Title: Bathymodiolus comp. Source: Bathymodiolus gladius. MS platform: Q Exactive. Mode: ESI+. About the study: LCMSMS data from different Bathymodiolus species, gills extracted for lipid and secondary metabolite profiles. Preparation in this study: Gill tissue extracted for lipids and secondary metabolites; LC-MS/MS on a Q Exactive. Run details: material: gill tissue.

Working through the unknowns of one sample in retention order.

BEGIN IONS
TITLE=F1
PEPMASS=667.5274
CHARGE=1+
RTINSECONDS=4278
59.0498 6 C3H7O+
80.9481 4
90.9771 8
91.0578 2
130.0030 4
148.0132 22 C6H5NaO3+•
158.9644 5
164.0085 3 C6H5NaO4+•
226.9526 4
359.0284 4
363.2902 2 C23H39O3+
541.4797 7 C40H61+
542.4854 4
553.4583 4
554.4633 2
559.4895 11 C40H63O+
560.4928 6 C38H65NaO+•
667.5286 100 C41H72NaO5+ (precursor)
END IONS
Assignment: Ion formula probably C41H72NaO5+.

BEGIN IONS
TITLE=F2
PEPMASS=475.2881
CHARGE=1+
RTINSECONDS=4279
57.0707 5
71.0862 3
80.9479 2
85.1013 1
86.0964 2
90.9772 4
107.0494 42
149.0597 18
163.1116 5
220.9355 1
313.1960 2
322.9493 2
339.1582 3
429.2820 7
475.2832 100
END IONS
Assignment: By mass alone: 107.0494 C7H7O+, 86.0964 C5H12N+, 71.0862 C5H11+. Formula candidates: C28H43O4S+, score 0.20. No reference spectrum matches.

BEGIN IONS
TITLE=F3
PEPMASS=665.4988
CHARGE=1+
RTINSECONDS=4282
59.0497 6 C3H7O+
80.9484 4
90.9771 10
101.9718 4
130.0029 25
146.9819 4
148.0133 100 C2H8NNaO3P+
158.9640 5
198.9570 2
216.9224 2
226.9515 5
540.4750 57 C34H63NNaO2+
541.4800 10
558.4852 83
559.4896 12
END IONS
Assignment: Likely formula C36H71N2O5P ([M+Na]+, ion C36H71N2NaO5P+). This ion alone may not settle the call. Confidence 0.71.

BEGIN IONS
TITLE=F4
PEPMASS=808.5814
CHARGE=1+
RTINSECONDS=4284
57.0342 7 C3H5O+
57.0706 19 C4H9+
69.0706 4 C5H9+
71.0862 20 C5H11+
83.0861 4 C6H11+
85.1017 14 C6H13+
86.0969 40 C5H12N+
90.9771 4
97.1015 4 C7H13+
146.9817 100 C2H5NaO4P+
184.0735 5
216.9232 4
226.9517 4
313.2746 4
603.5385 10
625.5151 28
626.5223 5
749.5421 10
END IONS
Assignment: Likely formula C44H84NO8P ([M+Na]+, ion C44H84NNaO8P+). Likely class: Glycerophospholipids. Confidence 0.79.

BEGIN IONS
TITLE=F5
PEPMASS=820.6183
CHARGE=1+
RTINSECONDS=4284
57.0342 7 C3H5O+
57.0707 14 C4H9+
69.0705 29 C5H9+
71.0862 12 C5H11+
81.0704 8 C6H9+
83.0861 31 C6H11+
85.1017 6 C6H13+
86.0969 48 C5H12N+
95.0859 9 C7H11+
97.1016 28 C7H13+
109.1015 5 C8H13+
111.1172 15 C8H15+
146.9817 100 C2H5NaO4P+
615.5704 20 C39H76NaO3+
637.5522 26
638.5581 6
761.5444 20
762.5500 5
END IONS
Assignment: Tentatively the lipid PC O-38:3 (C46H88NO7P, [M+Na]+). Confidence 0.55.

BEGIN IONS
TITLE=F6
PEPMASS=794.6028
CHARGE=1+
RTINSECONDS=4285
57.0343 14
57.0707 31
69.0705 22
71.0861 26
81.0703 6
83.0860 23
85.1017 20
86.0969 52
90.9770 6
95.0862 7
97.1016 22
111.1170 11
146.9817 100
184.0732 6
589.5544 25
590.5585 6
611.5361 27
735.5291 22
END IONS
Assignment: By mass alone: 111.1170 C8H15+, 97.1016 C7H13+, 95.0862 C7H11+, 86.0969 C5H12N+, 85.1017 C6H13+, 83.0860 C6H11+, 81.0703 C6H9+, 71.0861 C5H11+, 69.0705 C5H9+. No confident formula. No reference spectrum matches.

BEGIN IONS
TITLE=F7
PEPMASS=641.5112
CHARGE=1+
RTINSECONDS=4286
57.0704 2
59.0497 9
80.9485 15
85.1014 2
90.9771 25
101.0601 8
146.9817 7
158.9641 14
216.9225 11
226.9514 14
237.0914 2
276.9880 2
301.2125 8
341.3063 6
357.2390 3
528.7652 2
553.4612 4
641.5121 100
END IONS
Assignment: The ion is C39H70NaO5+. A better scan would help confirm this.

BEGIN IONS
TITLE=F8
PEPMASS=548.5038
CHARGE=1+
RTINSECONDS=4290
57.0707 10 C4H9+
71.0862 9 C5H11+
80.9483 8
82.9452 4
85.1014 5 C6H13+
90.9771 14
107.0495 100 C7H7O+
121.0643 3
149.0597 88 C9H9O2+
150.0629 4
158.9638 5
163.1117 11 C11H15O+
167.0703 17 C9H11O3+
205.1218 4
216.9231 9
218.9189 5
219.1749 3
226.9512 6
END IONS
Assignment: Likely Irganox 1076, CCCCCCCCCCCCCCCCCCOC(=O)CCc1cc(C(C)(C)C)c(O)c(C(C)(C)C)c1 or a close isomer (C35H62O3, [M+NH4]+). Likely class: Fatty Acyls. Confidence 0.83.
Structure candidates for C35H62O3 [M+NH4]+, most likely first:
- Irganox 1076, CCCCCCCCCCCCCCCCCCOC(=O)CCc1cc(C(C)(C)C)c(O)c(C(C)(C)C)c1, p=0.83
- none of these, p=0.17
